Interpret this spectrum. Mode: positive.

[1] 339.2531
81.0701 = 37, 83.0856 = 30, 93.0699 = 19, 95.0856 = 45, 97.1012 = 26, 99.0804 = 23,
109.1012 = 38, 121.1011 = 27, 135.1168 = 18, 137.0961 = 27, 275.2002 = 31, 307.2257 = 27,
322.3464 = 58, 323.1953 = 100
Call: Likely formula C20H34O4 ([M+H]+, ion C20H35O4+). tR 5.2 min.
Fragment ions: 81.0701 = C6H9+; 83.0856 = C6H11+; 93.0699 = C7H9+; 95.0856 = C7H11+; 97.1012 = C7H13+; 99.0804 = C6H11O+; 109.1012 = C8H13+; 121.1011 = C9H13+; 135.1168 = C10H15+; 137.0961 = C9H13O+; 275.2002 = C18H27O2+ (C2H8O2 lost); 307.2257 = C19H31O3+ (CH4O lost)

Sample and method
Organism or sample type: Zea mays with Bacillus subtilis
MS platform: Q-Exactive
Study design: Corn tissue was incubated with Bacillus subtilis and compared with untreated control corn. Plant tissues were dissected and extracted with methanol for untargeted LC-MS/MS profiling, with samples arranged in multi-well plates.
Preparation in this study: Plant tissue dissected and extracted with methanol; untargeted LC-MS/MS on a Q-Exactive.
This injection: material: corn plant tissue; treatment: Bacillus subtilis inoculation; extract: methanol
Study: Corn-Bacillus Interaction V
